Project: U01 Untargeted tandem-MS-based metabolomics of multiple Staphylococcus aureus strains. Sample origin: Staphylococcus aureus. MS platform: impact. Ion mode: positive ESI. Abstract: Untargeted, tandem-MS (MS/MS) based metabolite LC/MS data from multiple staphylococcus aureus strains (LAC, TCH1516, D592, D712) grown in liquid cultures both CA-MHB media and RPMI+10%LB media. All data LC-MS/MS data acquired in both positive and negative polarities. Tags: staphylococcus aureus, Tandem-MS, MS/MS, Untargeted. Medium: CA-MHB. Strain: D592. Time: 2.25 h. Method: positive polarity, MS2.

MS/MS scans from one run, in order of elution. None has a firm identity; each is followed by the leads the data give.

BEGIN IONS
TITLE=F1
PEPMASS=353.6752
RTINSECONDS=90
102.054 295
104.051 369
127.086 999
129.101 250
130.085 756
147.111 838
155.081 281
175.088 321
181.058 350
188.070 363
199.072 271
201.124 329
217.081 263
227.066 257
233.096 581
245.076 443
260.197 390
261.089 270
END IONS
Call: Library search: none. Formula: undetermined. By mass alone: 147.111 C6H15N2O2+, 102.054 C4H8NO2+.

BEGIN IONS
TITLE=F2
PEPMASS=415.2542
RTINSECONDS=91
86.095 128 C5H12N+
110.070 37
129.100 52
169.133 289 C9H17N2O+
183.149 999 C10H19N2O+
184.149 66
185.161 37
197.130 227
198.130 41
211.146 389 C16H19+
212.149 49
219.134 153 C9H19N2O4+
220.135 36
229.157 37
298.172 77 C14H24N3O4+
310.215 60
316.189 459
317.191 67
END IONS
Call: C19H35N4O6+; most likely C19H34N4O6 as [M+H]+. No structure assigned. Class: Polypeptides.

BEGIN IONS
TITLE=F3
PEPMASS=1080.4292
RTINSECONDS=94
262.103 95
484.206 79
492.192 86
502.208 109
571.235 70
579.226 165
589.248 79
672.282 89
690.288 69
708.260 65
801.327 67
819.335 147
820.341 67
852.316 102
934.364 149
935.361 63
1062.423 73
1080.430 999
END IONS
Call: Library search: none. Formula: undetermined. Precursor loses C6H10O4 to 934.364.

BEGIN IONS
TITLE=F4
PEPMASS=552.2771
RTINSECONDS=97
110.069 640
111.073 50
138.065 62 C6H8N3O+
167.080 57 C8H11N2O2+
185.091 201 C8H13N2O3+
201.122 114 C9H17N2O3+
209.101 124
213.086 654
214.088 56
227.114 999 C9H15N4O3+
228.116 108
298.177 107
340.196 67
397.218 74
435.232 104 C20H31N6O5+
463.228 191 C21H31N6O6+ (loss of C3H7NO2)
534.268 97 C24H36N7O7+ (loss of H2O)
552.279 751 precursor
END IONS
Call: C24H38N7O8+; most likely C24H37N7O8 as [M+H]+. No structure assigned.

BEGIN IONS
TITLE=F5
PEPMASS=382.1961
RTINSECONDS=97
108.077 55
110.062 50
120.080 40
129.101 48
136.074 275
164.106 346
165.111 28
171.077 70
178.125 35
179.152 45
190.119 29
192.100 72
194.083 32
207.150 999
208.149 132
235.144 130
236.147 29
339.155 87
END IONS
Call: Best ion formula, uncertain: C18H28N3O6+.

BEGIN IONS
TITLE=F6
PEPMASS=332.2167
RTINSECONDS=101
86.092 69
101.070 124 C4H9N2O+
110.069 56
118.088 23
124.111 43 C8H14N+
126.092 41 C7H12NO+
126.124 39
129.105 32
142.119 266
143.118 62 C7H15N2O+
169.135 46
187.144 999 C9H19N2O2+
188.146 119
205.029 22
231.170 31
296.099 21
312.104 22
325.120 37
END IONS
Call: Best ion formula, uncertain: C15H30N3O5+. This scan alone may not settle the call.

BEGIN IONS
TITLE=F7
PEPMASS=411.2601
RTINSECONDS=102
116.070 146 C5H10NO2+
171.148 78 C9H19N2O+
213.123 999 C10H17N2O3+
214.127 122
END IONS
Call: [M+H]+ of C20H34N4O5; probably CC(C)C(N)C(=O)NC(C(=O)N1CCCC1C(=O)N1CCCC1C(=O)O)C(C)C or a near isomer.
Ranked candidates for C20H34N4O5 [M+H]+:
- CC(C)C(N)C(=O)NC(C(=O)N1CCCC1C(=O)N1CCCC1C(=O)O)C(C)C, p=78%
- none of these, p=22%

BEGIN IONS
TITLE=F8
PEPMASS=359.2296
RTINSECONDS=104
84.079 111
86.094 175
110.071 462 C5H8N3+
116.069 153 C5H10NO2+
129.100 999
130.100 109
143.115 165
157.096 278 C7H13N2O2+
157.131 101
171.111 408 C8H15N2O2+
176.119 121
189.122 257 C8H17N2O3+
197.129 173 C10H17N2O2+
199.106 164 C9H15N2O3+
207.154 102
211.105 194 C10H15N2O3+
235.117 112
246.139 115
END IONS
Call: Best ion formula, uncertain: C16H31N4O5+. This scan alone may not settle the call.

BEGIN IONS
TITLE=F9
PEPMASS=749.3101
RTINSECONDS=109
120.079 999 C8H10N+
147.075 473 C5H11N2O3+
165.102 948 C9H13N2O+
166.106 132
198.088 133
241.080 151
242.082 186
248.141 148 C18H18N+
258.110 357
259.107 366 C14H15N2O3+
276.134 943 C14H18N3O3+
277.138 158
311.089 350
328.117 278
345.156 513
457.164 157
474.196 343
749.305 532 precursor
END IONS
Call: Best ion formula, uncertain: C32H45N8O13+.
Ranked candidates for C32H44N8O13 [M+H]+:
- C=C(NC(=O)C(CCC(N)=O)NC(=O)C(N)Cc1ccccc1)C(=O)NC(CCC(=O)O)C(=O)NC(CCC(=O)O)C(=O)NC(CCC(N)=O)C(=O)O (in silico), p=12%
- none of these, p=88%

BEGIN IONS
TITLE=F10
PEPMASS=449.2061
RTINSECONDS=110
104.052 347 C4H10NS+
116.069 430 C5H10NO2+
130.085 461 C6H12NO2+
141.064 264 C6H9N2O2+
157.098 231
159.074 52
167.080 58 C8H11N2O2+
175.107 522 C7H15N2O3+
176.110 58
182.081 48 C9H12NO3+
185.092 999 C8H13N2O3+
186.093 104
203.103 454 C8H15N2O4+
204.105 47
205.101 99 C16H13+
244.111 71
247.110 385 C10H19N2O3S+
316.134 110
END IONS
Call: Tentatively CSCCC(NC(=O)C(NC(=O)C(N)C(C)O)C(C)O)C(=O)N1CCCC1C(=O)O or a related isomer (C18H32N4O7S, [M+H]+).
Ranked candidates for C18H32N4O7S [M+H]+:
- CSCCC(NC(=O)C(NC(=O)C(N)C(C)O)C(C)O)C(=O)N1CCCC1C(=O)O, p=60%
- none of these, p=40%

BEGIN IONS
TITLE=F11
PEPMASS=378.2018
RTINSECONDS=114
91.052 24
116.069 169 C5H10NO2+
119.048 39
136.074 999 C8H10NO+
137.079 81
190.122 37
235.143 197 C13H19N2O2+
END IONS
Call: [M+H]+ of C19H27N3O5; probably Tyr-Val-Pro, CC(C)C(NC(=O)C(N)Cc1ccc(O)cc1)C(=O)N1CCCC1C(=O)O or a near isomer. Class: Carboxylic acids and derivatives.
Ranked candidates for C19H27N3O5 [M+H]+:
- Tyr-Val-Pro, CC(C)C(NC(=O)C(N)Cc1ccc(O)cc1)C(=O)N1CCCC1C(=O)O, p=79%
- none of these, p=21%

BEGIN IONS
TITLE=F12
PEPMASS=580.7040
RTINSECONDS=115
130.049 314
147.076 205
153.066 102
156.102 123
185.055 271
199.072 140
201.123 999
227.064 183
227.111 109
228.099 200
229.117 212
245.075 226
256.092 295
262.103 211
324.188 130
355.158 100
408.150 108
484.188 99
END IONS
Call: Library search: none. Formula: undetermined. By mass alone: 156.102 C8H14NO2+.

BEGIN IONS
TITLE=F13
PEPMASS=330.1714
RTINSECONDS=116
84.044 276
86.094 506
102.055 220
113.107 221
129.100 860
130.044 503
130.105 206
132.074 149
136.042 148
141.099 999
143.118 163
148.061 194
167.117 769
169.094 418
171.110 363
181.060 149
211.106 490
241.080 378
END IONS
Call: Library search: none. Formula: undetermined. By mass alone: 113.107 C6H13N2+, 102.055 C4H8NO2+, 84.044 C4H6NO+. Often a marker: 84.044 (glutamate or glutamine fragment); isomers are possible.

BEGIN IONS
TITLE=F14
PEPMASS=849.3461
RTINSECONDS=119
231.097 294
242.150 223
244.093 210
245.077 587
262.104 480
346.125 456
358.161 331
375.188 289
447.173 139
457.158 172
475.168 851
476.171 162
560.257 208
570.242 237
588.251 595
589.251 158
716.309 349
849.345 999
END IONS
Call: Best ion formula, uncertain: C33H53N8O18+.

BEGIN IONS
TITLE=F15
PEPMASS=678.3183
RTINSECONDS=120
199.108 225 C9H15N2O3+
203.103 360
227.104 483
228.107 225
231.097 312
235.083 237
244.129 999
245.079 385
304.102 292
322.115 686
344.182 638
345.183 290
346.127 396
407.206 255
431.215 193
435.197 580
475.168 320
678.316 468 precursor
END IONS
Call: Best ion formula, uncertain: C29H44N9O10+. This scan alone may not settle the call.
